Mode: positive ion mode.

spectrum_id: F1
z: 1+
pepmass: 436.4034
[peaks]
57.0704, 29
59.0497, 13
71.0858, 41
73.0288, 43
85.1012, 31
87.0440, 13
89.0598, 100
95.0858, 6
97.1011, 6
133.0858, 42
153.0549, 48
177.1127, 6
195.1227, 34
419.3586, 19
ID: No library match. No formula scored well. Fragments with one fitting formula: 153.0549 C8H9O3+, 97.1011 C7H13+, 95.0858 C7H11+, 89.0598 C4H9O2+, 87.0440 C4H7O2+, 85.1012 C6H13+, 73.0288 C3H5O2+, 71.0858 C5H11+, 59.0497 C3H7O+, 57.0704 C4H9+. RT 354 s.

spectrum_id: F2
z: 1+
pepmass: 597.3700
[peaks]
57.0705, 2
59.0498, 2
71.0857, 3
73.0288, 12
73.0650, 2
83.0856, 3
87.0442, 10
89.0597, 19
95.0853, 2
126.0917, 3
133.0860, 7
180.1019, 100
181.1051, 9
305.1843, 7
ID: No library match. Formula candidates: C38H49N2O4+ (score 0.09, explains 88%). Fragments with one fitting formula: 89.0597 C4H9O2+, 87.0442 C4H7O2+, 73.0288 C3H5O2+. RT 356 s.

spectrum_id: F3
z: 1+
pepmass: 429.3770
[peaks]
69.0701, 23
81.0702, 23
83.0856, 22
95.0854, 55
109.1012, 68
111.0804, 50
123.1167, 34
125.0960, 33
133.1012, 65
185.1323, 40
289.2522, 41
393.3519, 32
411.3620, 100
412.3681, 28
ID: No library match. No formula scored well. Fragments with one fitting formula: 133.1012 C10H13+, 123.1167 C9H15+, 109.1012 C8H13+, 95.0854 C7H11+, 83.0856 C6H11+, 81.0702 C6H9+, 69.0701 C5H9+. RT 361 s.

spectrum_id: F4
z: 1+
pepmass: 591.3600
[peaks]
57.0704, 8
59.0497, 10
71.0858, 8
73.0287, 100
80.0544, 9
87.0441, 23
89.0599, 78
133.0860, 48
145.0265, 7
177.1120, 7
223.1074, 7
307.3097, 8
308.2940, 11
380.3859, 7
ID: Likely HO-PEG13-OH, OCCOCCOCCOCCOCCOCCOCCOCCOCCOCCOCCOCCOCCO (C26H54O14, [M+H]+). RT 361 s.
Assigned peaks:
  m/z 177.1120 C8H17O4+
  m/z 133.0860 C6H13O3+
  m/z 89.0599 C4H9O2+
  m/z 87.0441 C4H7O2+
  m/z 73.0287 C3H5O2+
  m/z 71.0858 C5H11+
  m/z 59.0497 C3H7O+
  m/z 57.0704 C4H9+
Candidates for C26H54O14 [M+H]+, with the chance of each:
  HO-PEG13-OH, OCCOCCOCCOCCOCCOCCOCCOCCOCCOCCOCCOCCOCCO, p=0.77
  something else, p=0.23

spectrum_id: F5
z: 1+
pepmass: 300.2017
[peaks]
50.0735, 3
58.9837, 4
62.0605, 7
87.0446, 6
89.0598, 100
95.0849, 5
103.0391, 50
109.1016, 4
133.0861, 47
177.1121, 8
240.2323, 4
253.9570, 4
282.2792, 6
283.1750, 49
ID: [M+NH4]+ of C12H26O7; a weak lead is Hexaethylene glycol, OCCOCCOCCOCCOCCOCCO or something close to it. RT 366 s.
Assigned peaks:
  m/z 283.1750 C12H27O7+
  m/z 133.0861 C6H13O3+
  m/z 109.1016 C8H13+
  m/z 103.0391 C4H7O3+
  m/z 95.0849 C7H11+
  m/z 89.0598 C4H9O2+
  m/z 87.0446 C4H7O2+
Candidates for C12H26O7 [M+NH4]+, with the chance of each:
  Hexaethylene glycol, OCCOCCOCCOCCOCCOCCO, p=0.46
  something else, p=0.54

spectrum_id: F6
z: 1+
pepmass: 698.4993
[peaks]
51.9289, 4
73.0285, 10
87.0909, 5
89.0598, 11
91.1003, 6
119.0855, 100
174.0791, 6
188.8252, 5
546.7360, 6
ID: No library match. No formula scored well. Fragments with one fitting formula: 119.0855 C9H11+, 89.0598 C4H9O2+, 87.0909 C4H11N2+, 73.0285 C3H5O2+. RT 373 s.

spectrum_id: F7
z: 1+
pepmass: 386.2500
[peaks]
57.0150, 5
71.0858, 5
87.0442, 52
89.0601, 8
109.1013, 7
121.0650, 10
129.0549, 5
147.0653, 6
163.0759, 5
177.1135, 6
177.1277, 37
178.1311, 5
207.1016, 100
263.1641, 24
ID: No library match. No formula scored well. Fragments with one fitting formula: 121.0650 C8H9O+, 109.1013 C8H13+, 89.0601 C4H9O2+, 87.0442 C4H7O2+, 71.0858 C5H11+. RT 376 s.

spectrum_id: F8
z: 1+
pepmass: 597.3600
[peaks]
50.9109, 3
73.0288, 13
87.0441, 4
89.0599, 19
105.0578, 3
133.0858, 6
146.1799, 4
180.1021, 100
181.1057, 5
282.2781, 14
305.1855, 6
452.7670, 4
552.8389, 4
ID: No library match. No formula scored well. Fragments with one fitting formula: 89.0599 C4H9O2+, 73.0288 C3H5O2+. RT 382 s.

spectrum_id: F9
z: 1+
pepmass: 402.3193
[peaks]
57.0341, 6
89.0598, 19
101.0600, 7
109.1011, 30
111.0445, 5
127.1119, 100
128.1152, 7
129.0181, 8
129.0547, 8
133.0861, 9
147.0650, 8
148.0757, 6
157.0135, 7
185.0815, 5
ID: Ion C22H44NO5+, likely [M+NH4]+ of C22H40O5; structure open. RT 384 s.
Assigned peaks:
  m/z 185.0815 C9H13O4+
  m/z 147.0650 C6H11O4+
  m/z 129.0547 C6H9O3+
  m/z 129.0181 C5H5O4+
  m/z 127.1119 C8H15O+
  m/z 111.0445 C6H7O2+
  m/z 109.1011 C8H13+
  m/z 101.0600 C5H9O2+
  m/z 57.0341 C3H5O+

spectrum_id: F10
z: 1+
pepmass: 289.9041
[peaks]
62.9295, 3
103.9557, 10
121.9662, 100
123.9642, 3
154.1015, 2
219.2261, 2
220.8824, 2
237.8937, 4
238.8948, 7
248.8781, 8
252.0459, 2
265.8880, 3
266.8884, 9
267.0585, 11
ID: Likely inorganic or metal-containing ion. RT 404 s.

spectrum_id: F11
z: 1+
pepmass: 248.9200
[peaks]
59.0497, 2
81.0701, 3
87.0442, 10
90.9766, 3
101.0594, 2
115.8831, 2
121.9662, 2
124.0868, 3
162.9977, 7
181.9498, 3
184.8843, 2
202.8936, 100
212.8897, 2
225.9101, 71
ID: Likely inorganic or metal-containing ion. RT 450 s.

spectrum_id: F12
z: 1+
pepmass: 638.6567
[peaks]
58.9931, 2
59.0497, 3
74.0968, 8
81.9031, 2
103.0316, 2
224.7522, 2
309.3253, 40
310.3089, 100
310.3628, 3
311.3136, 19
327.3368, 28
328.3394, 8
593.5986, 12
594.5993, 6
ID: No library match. No formula scored well. Precursor loses C2H7N to 593.5986. Fragments with one fitting formula: 74.0968 C4H12N+. RT 453 s.

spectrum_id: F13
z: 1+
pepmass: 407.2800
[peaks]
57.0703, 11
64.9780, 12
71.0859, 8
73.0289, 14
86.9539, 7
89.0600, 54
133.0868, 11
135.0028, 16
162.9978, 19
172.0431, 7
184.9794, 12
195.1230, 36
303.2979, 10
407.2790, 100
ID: Best ion formula, uncertain: C24H39O5+. RT 458 s.
Assigned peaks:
  m/z 407.2790 C24H39O5+ (precursor)
  m/z 195.1230 C8H19O5+
  m/z 73.0289 C3H5O2+
  m/z 71.0859 C5H11+
  m/z 57.0703 C4H9+
Candidates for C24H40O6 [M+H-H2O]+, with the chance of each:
  4,5-di-O-acetyl hygrophorone A14, CCCCCCCCCCCCCCC(OC(C)=O)C1(O)C(=O)C=CC1OC(C)=O, p=0.11
  something else, p=0.89

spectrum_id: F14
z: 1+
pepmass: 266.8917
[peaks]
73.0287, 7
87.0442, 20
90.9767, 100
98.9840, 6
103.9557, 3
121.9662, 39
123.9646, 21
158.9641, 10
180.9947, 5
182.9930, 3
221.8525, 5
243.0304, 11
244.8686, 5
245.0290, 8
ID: Likely inorganic or metal-containing ion. RT 459 s.

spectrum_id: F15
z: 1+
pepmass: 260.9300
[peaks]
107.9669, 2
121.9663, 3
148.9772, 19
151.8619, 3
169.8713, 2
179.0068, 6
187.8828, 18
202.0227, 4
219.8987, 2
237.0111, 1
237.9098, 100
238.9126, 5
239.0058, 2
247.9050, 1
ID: Likely inorganic or metal-containing ion. RT 461 s.

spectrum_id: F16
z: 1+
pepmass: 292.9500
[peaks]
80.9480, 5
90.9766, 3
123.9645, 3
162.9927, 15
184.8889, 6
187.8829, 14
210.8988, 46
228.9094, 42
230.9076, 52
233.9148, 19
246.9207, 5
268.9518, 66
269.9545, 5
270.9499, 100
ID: Likely inorganic or metal-containing ion. RT 461 s.

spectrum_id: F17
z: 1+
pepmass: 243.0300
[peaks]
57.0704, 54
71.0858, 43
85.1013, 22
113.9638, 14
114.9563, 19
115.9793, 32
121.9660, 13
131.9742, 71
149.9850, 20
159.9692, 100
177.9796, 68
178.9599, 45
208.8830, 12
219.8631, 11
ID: Likely inorganic or metal-containing ion. RT 464 s.

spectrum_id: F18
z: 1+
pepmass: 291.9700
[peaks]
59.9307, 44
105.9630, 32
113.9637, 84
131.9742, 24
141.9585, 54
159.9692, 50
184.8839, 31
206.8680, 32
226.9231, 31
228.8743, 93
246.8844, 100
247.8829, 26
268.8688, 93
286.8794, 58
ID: Likely inorganic or metal-containing ion. RT 464 s.

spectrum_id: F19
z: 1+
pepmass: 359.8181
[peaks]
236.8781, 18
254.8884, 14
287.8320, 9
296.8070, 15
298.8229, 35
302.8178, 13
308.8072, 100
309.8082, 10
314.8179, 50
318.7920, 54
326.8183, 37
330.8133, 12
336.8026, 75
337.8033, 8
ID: Likely inorganic or metal-containing ion. RT 465 s.

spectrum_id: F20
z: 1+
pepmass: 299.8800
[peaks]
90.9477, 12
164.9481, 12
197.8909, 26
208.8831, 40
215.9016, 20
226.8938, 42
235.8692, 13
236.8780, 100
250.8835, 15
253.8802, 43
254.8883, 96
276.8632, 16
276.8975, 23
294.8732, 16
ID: Likely inorganic or metal-containing ion. RT 467 s.

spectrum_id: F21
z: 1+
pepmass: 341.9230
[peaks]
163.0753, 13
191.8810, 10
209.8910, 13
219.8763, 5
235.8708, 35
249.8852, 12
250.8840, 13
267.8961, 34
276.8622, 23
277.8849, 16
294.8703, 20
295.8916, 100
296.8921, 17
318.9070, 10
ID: Likely inorganic or metal-containing ion. RT 472 s.

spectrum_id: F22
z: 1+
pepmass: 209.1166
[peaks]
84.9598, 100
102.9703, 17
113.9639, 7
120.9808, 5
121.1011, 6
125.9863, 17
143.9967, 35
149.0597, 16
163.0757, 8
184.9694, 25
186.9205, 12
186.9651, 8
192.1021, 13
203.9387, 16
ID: Best ion formula, uncertain: C12H17O3+. This scan alone may not settle the call. Some main peaks are unassigned, so the spectrum may be mixed. RT 485 s.

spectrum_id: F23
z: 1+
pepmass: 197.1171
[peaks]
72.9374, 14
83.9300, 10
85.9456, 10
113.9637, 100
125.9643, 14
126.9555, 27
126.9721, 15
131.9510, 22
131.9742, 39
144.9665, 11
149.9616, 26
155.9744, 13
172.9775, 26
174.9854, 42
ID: Composition C11H17O3+; not identified further. Some main peaks are unassigned, so the spectrum may be mixed. RT 492 s.

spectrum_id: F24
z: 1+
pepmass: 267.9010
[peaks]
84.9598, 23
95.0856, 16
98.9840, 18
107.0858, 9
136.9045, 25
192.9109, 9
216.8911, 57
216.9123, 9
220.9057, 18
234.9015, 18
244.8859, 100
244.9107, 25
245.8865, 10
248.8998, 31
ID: Likely inorganic or metal-containing ion. This scan alone may not settle the call. RT 493 s.

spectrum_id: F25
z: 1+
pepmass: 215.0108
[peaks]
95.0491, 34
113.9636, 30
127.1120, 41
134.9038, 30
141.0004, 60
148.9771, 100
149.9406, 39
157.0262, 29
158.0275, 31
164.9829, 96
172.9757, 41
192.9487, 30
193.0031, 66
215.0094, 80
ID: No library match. No formula scored well. RT 526 s.

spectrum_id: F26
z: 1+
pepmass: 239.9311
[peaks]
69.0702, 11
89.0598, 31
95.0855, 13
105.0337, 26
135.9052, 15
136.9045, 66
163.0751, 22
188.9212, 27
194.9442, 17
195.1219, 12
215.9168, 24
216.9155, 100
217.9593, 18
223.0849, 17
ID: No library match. No formula scored well. RT 538 s.

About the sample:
Organism: Rattus norvegicus
Acquired on: Q Exactive
Material: feces
Project: ONR RatStudy
Tags: Sleep Deprivation
